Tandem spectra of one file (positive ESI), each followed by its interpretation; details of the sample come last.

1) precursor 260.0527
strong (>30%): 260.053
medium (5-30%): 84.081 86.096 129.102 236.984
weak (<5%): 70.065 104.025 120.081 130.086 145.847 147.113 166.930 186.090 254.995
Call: Best ion formula, uncertain: C6H15NO8P+. The call may need more than this one scan. Retention 1.4 min.

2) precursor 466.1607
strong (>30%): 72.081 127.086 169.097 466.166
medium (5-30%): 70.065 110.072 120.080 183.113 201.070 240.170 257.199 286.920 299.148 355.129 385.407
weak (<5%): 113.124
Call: Ranked ion formulas (unconfirmed): C24H24N3O7+ (score 0.29, explains 77%); C21H26N5NaO4P+ (score 0.15, explains 82%). By mass alone: 169.097 C8H13N2O2+, 127.086 C6H11N2O+, 72.081 C4H10N+, 70.065 C4H8N+. Retention 1.4 min.

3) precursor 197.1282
strong (>30%): 84.081 [C5H10N+] 134.096 [C9H12N+] 197.129 [precursor]
medium (5-30%): 98.060 [C5H8NO+] 113.964 130.086 [C6H12NO2+] 179.070
weak (<5%): 72.937 86.097 [C5H12N+] 124.039 126.055 135.100 137.060 140.071 151.076 152.070
Call: Tentatively alpha-Amino-1H-pyrrole-1-hexanoic acid, NC(CCCCn1cccc1)C(=O)O (C10H16N2O2, [M+H]+). Class: Carboxylic acids and derivatives. Confidence 0.58. Retention 1.4 min.
Ranked candidates for C10H16N2O2 [M+H]+: alpha-Amino-1H-pyrrole-1-hexanoic acid, NC(CCCCn1cccc1)C(=O)O 0.58; Amyclenomycin, NC1C=CC(CCC(N)C(=O)O)C=C1 0.06; something else 0.36

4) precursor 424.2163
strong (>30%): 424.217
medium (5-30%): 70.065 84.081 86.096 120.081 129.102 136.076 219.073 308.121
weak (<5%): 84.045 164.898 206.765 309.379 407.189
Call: By mass alone: 136.076 C8H10NO+, 129.102 C6H13N2O+, 120.081 C8H10N+, 86.096 C5H12N+, 84.081 C5H10N+, 70.065 C4H8N+. Retention 1.4 min.

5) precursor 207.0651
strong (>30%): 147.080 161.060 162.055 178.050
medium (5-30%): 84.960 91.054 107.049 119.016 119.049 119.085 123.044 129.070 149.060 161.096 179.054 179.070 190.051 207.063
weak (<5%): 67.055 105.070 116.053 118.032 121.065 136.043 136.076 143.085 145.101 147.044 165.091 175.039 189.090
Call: Best ion formula, uncertain: C11H11O4+. The call may need more than this one scan. Retention 1.4 min.

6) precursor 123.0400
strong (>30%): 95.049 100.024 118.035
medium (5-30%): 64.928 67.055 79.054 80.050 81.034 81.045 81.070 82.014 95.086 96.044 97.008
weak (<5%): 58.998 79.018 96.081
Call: Probably not a sample metabolite as such: magnesium adduct ion, MgC4H7N2O+. This scan alone may not settle the call. Confidence 0.90. Retention 1.4 min.

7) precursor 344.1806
strong (>30%): 70.065 [C4H8N+] 86.096 [C5H12N+] 185.091 [C8H13N2O3+] 229.154 [C11H21N2O3+]
medium (5-30%): 70.016 72.081 [C4H10N+] 84.081 [C5H10N+] 110.071 [C5H8N3+] 125.071 [C6H9N2O+] 129.102 [C6H13N2O+] 130.065 [C9H8N+] 136.000 143.117 155.082 [C7H11N2O2+] 213.087 [C9H13N2O4+] 284.138 285.141 301.798
Call: Tentatively Asp-Pro-Ile, CCC(C)C(NC(=O)C1CCCN1C(=O)C(N)CC(=O)O)C(=O)O or a related isomer (C15H25N3O6, [M+H]+). Confidence 0.52. Retention 1.4 min.
Ranked candidates for C15H25N3O6 [M+H]+: Asp-Pro-Ile, CCC(C)C(NC(=O)C1CCCN1C(=O)C(N)CC(=O)O)C(=O)O 0.24; Asp-Pro-Leu, CC(C)CC(NC(=O)C1CCCN1C(=O)C(N)CC(=O)O)C(=O)O 0.16; something else 0.60

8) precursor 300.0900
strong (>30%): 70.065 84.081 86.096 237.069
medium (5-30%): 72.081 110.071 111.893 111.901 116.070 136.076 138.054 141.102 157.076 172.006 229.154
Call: By mass alone: 157.076 C10H9N2+, 136.076 C8H10NO+, 116.070 C5H10NO2+, 110.071 C5H8N3+, 86.096 C5H12N+, 84.081 C5H10N+, 72.081 C4H10N+, 70.065 C4H8N+. Retention 1.4 min.

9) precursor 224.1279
strong (>30%): 76.076 [C3H10NO+] 107.049 [C7H7O+] 207.076 224.128 [precursor]
medium (5-30%): 58.065 [C3H8N+] 93.070 [C7H9+] 121.065 [C8H9O+] 133.076 165.054 [C9H9O3+] 179.082 206.118 [C12H16NO2+] 207.099
weak (<5%): 55.054 79.903 84.045 [C4H6NO+] 107.085 [C8H11+] 131.025 164.154 176.000 205.098
Call: Composition C12H18NO3+; not identified further. Class: Phenols. Confidence 1.00. Retention 1.4 min.

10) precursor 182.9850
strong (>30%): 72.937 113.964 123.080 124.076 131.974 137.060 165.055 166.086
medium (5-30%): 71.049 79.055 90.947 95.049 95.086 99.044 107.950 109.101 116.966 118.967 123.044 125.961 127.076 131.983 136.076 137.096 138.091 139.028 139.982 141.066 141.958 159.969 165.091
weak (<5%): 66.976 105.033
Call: Likely inorganic or metal-containing ion. This scan alone may not settle the call. Confidence 0.78. Retention 1.5 min.

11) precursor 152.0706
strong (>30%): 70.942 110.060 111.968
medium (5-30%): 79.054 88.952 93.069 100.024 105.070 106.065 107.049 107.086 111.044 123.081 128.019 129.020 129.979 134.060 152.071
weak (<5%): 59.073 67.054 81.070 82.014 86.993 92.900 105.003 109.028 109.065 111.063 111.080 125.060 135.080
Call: Tentatively Acetaminophen, CC(=O)Nc1ccc(O)cc1 (C8H9NO2, [M+H]+). Retention 1.5 min.

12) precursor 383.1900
strong (>30%): 110.071 [C5H8N3+] 383.190 [precursor]
medium (5-30%): 70.065 [C4H8N+] 72.081 [C4H10N+] 84.081 [C5H10N+] 86.097 [C5H12N+] 120.081 [C8H10N+] 156.076 [C6H10N3O2+] 156.098 162.055 [C9H8NO2+] 189.087 [C7H13N2O4+] 217.083 222.055 223.156 [C13H21NO2+•] 237.124
Call: Best ion formula, uncertain: C15H28N4NaO6+. This ion alone may not settle the call. Confidence 0.69. Retention 1.5 min.

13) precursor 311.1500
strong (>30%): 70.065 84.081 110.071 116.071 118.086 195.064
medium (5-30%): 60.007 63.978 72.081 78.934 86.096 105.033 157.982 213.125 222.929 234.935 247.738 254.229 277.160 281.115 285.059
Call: Ranked ion formulas (unconfirmed): C17H19N4O2+ (score 0.65, explains 53%). Top candidate: [M+H]+ of C17H18N4O2. Under C17H19N4O2+: peaks explained: 118.086 C5H12NO2+, 116.071 C5H10NO2+, 110.071 C5H8N3+, 105.033 C7H5O+, 86.096 C5H12N+, 84.081 C5H10N+, 72.081 C4H10N+, 70.065 C4H8N+. Retention 1.5 min.

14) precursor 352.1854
strong (>30%): 70.065 [C4H8N+] 120.081 [C8H10N+] 136.076 [C8H10NO+] 162.055 [C9H8NO2+] 166.086 [C9H12NO2+] 207.112 [C11H15N2O2+] 308.156 352.184 [precursor]
medium (5-30%): 51.928 72.081 [C4H10N+] 84.044 [C4H6NO+] 84.081 [C5H10N+] 86.096 [C5H12N+] 107.049 [C7H7O+] 141.066 [C6H9N2O2+] 159.077 [C6H11N2O3+] 192.064 199.071 [C8H11N2O4+] 211.105 328.776
Call: Tentatively Ala-Tyr-Val, CC(N)C(=O)NC(Cc1ccc(O)cc1)C(=O)NC(C(=O)O)C(C)C or a related isomer (C17H25N3O5, [M+H]+). Confidence 0.50. Retention 1.5 min.
Ranked candidates for C17H25N3O5 [M+H]+: Ala-Tyr-Val, CC(N)C(=O)NC(Cc1ccc(O)cc1)C(=O)NC(C(=O)O)C(C)C 0.07; Tyr-Ala-Val, CC(NC(=O)C(N)Cc1ccc(O)cc1)C(=O)NC(C(=O)O)C(C)C 0.04; something else 0.89

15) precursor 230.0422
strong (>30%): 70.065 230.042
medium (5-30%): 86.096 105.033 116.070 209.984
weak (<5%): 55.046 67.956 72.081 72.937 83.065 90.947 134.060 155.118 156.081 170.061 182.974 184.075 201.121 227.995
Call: Best ion formula, uncertain: C10H9NNaO4+. This ion alone may not settle the call. Retention 1.5 min.

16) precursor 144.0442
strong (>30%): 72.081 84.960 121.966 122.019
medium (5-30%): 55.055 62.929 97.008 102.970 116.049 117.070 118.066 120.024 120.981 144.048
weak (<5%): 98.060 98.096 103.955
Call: Composition C9H6NO+; not identified further. This ion alone may not settle the call. Retention 1.5 min.

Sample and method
Sample origin: Homo sapiens
Mass spectrometer: Q Exactive
Preparation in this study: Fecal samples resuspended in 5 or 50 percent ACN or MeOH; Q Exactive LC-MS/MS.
Sample: extract: 50% methanol; material: feces
Title: Fecal characterization test dataset
